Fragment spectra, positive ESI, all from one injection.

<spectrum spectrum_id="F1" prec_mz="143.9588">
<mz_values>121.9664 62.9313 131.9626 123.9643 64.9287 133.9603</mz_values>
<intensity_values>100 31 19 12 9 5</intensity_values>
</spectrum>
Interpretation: Reads as inorganic or metal-containing ion. Confidence 0.80. Retention 693 s.

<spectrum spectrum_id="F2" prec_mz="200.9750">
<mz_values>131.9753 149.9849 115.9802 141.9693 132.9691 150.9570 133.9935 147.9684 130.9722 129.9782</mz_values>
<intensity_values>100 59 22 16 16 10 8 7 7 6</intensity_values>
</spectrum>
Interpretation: Reads as inorganic or metal-containing ion. Confidence 0.80. Retention 806 s.

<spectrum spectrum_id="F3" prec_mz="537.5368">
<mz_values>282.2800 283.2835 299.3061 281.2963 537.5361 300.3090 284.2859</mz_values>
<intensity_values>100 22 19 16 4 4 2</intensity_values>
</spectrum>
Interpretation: Tentatively N-[2-(hexadecanoylamino)ethyl]hexadecanamide, CCCCCCCCCCCCCCCC(=O)NCCNC(=O)CCCCCCCCCCCCCCC or a related isomer (C34H68N2O2, [M+H]+). Likely class: Fatty Acyls. Confidence 0.68. Retention 717 s.
Possible structures for C34H68N2O2 [M+H]+ (probability): N-[2-(hexadecanoylamino)ethyl]hexadecanamide, CCCCCCCCCCCCCCCC(=O)NCCNC(=O)CCCCCCCCCCCCCCC, p=0.68; something else, p=0.32
Annotated peaks: m/z 281.2963 C18H37N2+; m/z 282.2800 C18H36NO+; m/z 299.3061 C18H39N2O+; m/z 537.5361 precursor

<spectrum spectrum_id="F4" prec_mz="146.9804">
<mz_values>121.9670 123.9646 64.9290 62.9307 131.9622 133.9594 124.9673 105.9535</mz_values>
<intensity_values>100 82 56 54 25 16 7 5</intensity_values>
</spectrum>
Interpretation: Reads as inorganic or metal-containing ion. Confidence 0.80. Retention 736 s.

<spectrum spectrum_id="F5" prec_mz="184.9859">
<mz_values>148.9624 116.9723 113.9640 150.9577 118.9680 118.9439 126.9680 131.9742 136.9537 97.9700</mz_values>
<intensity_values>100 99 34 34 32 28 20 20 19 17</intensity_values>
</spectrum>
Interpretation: Reads as inorganic or metal-containing ion. Confidence 0.80. Retention 796 s.

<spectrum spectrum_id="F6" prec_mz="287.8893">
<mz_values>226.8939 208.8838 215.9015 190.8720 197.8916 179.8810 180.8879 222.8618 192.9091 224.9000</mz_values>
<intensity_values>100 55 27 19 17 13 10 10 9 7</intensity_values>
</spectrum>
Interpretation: Reads as inorganic or metal-containing ion. Confidence 0.80. Retention 801 s.

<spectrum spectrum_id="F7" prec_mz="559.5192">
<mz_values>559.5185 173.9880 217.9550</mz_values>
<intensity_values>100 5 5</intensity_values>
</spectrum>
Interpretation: Reads as inorganic or metal-containing ion. This scan alone may not settle the call. Confidence 0.76. Retention 751 s.

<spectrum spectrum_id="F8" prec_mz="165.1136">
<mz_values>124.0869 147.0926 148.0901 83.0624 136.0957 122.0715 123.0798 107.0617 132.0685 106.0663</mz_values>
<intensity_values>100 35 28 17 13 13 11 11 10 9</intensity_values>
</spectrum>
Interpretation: Ion formula probably C8H13N4+. Confidence 0.81. Retention 788 s.
Annotated peaks: m/z 106.0663 C7H8N+ loss of CH5N3; m/z 107.0617 C6H7N2+ loss of C2H6N2; m/z 122.0715 C6H8N3+ loss of C2H5N; m/z 123.0798 C6H9N3+•; m/z 124.0869 C6H10N3+ loss of C2H3N

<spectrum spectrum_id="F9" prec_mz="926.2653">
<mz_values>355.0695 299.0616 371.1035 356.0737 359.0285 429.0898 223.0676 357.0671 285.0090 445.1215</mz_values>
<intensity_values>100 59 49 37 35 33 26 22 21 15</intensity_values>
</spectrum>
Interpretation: Reads as siloxane background ion. Confidence 0.95. Retention 683 s.

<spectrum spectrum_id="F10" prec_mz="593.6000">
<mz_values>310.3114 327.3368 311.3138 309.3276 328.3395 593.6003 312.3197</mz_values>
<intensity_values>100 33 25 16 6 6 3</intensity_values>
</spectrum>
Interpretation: Likely CCCCCCCCCCCCCCCCCC(=O)NCCNC(=O)CCCCCCCCCCCCCCCCC or a close isomer (C38H76N2O2, [M+H]+). Likely class: Fatty Acyls. Confidence 0.75. Retention 709 s.
Possible structures for C38H76N2O2 [M+H]+ (probability): CCCCCCCCCCCCCCCCCC(=O)NCCNC(=O)CCCCCCCCCCCCCCCCC, p=0.75; something else, p=0.25
Annotated peaks: m/z 309.3276 C20H41N2+; m/z 310.3114 C20H40NO+; m/z 327.3368 C20H43N2O+; m/z 593.6003 precursor

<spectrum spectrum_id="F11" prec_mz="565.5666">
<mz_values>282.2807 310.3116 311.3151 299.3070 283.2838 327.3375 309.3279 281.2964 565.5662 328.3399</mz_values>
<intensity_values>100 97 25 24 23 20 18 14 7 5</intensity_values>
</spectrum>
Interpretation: Likely N-[2-(hexadecanoylamino)ethyl]octadecanamide, CCCCCCCCCCCCCCCCCC(=O)NCCNC(=O)CCCCCCCCCCCCCCC or a close isomer (C36H72N2O2, [M+H]+). Likely class: Fatty Acyls. Confidence 0.73. Retention 785 s.
Possible structures for C36H72N2O2 [M+H]+ (probability): N-[2-(hexadecanoylamino)ethyl]octadecanamide, CCCCCCCCCCCCCCCCCC(=O)NCCNC(=O)CCCCCCCCCCCCCCC, p=0.73; something else, p=0.27
Annotated peaks: m/z 281.2964 C18H37N2+; m/z 282.2807 C18H36NO+; m/z 299.3070 C18H39N2O+; m/z 309.3279 C20H41N2+; m/z 310.3116 C20H40NO+; m/z 327.3375 C20H43N2O+; m/z 565.5662 precursor

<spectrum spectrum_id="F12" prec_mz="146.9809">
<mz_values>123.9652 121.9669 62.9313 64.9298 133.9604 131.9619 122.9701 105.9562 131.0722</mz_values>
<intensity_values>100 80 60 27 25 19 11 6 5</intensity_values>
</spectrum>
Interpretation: Reads as inorganic or metal-containing ion. Confidence 0.80. Retention 705 s.

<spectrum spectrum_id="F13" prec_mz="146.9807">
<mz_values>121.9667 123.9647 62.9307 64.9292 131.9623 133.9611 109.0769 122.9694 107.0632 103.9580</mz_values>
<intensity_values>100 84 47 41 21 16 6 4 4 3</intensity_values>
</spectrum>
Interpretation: Reads as inorganic or metal-containing ion. Confidence 0.80. Retention 789 s.

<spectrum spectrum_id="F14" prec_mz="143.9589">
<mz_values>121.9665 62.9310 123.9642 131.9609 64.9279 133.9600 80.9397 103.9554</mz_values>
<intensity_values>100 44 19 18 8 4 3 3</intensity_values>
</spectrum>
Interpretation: Reads as inorganic or metal-containing ion. Confidence 0.80. Retention 723 s.

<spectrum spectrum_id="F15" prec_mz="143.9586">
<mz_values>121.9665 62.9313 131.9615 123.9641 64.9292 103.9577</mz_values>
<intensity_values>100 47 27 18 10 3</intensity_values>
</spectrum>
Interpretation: Reads as inorganic or metal-containing ion. Confidence 0.80. Retention 759 s.

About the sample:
Sample origin: Camellia sinensis
MS platform: maXis
Study design: Untargeted LC-MS/MS metabolomics of commercial tea products (green, black, white, oolong, pu'er, matcha), comparing tea brewed in hot water for different times with ethanol-extracted dry tea leaves. Designed as a food metabolomics class project.
Sample: time: 240 minutes brewing; method: C18 RP-UHPLC, maXis Impact HD, ESI positive; brand: Numi; strain: White tea; extract: ethanol-water (9:1); material: brewed tea beverage
Study: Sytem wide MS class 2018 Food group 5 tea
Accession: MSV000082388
